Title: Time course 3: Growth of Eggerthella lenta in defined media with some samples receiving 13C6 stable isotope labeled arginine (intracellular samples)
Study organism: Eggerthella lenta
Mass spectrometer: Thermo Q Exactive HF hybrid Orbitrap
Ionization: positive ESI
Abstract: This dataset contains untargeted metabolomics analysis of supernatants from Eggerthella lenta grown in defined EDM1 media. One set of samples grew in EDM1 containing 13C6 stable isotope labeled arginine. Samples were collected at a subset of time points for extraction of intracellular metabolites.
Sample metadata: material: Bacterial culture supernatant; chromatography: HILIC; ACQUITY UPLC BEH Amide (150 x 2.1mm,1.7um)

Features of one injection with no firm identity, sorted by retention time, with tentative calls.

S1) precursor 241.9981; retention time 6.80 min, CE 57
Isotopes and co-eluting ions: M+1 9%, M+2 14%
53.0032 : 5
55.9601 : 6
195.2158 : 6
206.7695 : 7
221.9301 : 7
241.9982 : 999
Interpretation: Likely inorganic or metal-containing ion. Estimated probability 0.65.

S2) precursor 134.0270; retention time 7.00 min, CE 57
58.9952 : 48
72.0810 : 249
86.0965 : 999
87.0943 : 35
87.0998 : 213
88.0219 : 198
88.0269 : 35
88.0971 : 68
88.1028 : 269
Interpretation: Ion formula C4H8NO2S+; adduct and structure open. Much of the strong signal is not assigned to this ion. The spectrum may be mixed.

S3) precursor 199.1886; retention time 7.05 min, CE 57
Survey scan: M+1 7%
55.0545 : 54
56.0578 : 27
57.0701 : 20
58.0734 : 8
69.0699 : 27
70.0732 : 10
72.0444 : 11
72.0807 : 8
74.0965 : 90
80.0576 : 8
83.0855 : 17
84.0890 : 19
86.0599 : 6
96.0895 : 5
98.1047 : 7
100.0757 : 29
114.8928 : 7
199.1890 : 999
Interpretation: Tentatively Azacyclotridecan-2-one, O=C1CCCCCCCCCCCN1 (C12H23NO, [M+H]+). The selected precursor is its M+1 isotope peak. Estimated probability 0.57.

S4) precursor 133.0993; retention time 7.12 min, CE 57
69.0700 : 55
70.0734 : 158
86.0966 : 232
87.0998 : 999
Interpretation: By mass alone: 86.0966 C5H12N+, 69.0700 C5H9+. Formula: undetermined. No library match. The spectrum may be mixed.

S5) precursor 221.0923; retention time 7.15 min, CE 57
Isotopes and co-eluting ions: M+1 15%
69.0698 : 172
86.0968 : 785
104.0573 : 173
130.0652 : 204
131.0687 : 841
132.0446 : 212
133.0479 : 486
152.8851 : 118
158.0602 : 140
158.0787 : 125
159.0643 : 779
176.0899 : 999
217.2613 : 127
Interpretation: Ion formula C11H13N2O3+; adduct and structure open. A better scan would help confirm this. Much of the strong signal is not assigned to this ion.

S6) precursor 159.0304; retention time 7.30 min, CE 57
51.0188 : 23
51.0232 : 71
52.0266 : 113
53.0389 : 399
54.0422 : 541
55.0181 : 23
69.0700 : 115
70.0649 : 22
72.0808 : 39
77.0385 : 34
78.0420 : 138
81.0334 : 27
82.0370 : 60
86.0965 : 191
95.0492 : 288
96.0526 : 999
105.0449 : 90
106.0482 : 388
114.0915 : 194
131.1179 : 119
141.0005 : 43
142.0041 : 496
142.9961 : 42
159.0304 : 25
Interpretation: Ion formula C6H8NO2S+; adduct and structure open. The selected precursor is its M+1 isotope peak. The spectrum may be mixed.

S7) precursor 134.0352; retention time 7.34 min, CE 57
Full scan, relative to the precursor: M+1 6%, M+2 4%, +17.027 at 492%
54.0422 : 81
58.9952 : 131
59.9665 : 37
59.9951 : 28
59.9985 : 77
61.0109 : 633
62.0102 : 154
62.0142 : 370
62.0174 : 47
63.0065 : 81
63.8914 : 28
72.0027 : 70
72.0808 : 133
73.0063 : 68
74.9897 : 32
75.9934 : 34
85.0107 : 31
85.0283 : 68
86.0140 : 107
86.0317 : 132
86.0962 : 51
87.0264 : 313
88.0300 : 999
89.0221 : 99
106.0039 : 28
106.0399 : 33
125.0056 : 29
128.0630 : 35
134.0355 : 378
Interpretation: Ion formula C5H9O2S+; adduct and structure open. The selected precursor is its M+1 isotope peak.

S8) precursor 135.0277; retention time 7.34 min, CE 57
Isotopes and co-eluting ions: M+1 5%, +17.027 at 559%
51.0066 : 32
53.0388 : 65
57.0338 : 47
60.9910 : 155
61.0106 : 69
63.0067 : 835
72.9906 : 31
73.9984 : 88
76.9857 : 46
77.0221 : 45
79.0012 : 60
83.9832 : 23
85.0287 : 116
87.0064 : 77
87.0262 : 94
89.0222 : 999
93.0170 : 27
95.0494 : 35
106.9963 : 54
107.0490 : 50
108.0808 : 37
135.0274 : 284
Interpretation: Neutral losses: CH2O2 to 89.0222. By mass alone: 85.0287 C4H5O2+. Formula: undetermined. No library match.
